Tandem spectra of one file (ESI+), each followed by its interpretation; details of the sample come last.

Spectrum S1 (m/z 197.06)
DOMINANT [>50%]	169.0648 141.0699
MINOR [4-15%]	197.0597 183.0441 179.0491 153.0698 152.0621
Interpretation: No confident formula. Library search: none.

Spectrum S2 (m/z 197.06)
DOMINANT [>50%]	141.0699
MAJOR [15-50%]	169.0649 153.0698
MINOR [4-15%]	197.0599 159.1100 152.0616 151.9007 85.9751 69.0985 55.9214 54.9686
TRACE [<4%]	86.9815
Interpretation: No confident formula. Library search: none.

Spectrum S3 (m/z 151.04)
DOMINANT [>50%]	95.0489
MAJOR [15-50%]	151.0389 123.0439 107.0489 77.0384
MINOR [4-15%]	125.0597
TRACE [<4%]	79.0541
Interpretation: No confident formula. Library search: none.

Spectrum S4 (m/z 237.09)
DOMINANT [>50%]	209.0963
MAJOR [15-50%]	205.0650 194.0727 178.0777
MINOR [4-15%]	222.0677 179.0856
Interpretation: No confident formula. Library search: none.

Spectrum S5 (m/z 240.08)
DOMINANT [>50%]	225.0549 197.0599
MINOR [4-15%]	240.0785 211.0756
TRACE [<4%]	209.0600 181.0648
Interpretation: No confident formula. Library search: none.

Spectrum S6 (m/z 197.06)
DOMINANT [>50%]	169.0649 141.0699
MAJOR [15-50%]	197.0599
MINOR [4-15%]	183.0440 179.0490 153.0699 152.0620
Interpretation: No confident formula. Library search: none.

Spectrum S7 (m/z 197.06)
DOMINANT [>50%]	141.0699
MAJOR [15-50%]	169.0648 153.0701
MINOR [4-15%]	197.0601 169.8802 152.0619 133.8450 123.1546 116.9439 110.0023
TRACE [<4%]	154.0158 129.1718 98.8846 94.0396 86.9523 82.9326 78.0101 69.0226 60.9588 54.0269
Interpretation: No confident formula. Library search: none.

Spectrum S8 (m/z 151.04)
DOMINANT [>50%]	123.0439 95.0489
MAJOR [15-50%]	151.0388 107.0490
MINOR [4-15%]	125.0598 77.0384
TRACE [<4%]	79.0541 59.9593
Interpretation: No confident formula. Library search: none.

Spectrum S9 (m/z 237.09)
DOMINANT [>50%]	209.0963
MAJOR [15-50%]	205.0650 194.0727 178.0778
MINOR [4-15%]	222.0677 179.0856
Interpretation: No confident formula. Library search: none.

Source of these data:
Acquired on: LTQ Orbitrap
Sample metadata: material: polyphenol standard compound; run type: standard; extract: 75% methanol with 0.1% formic acid
Title: MSn study of polyphenol standards
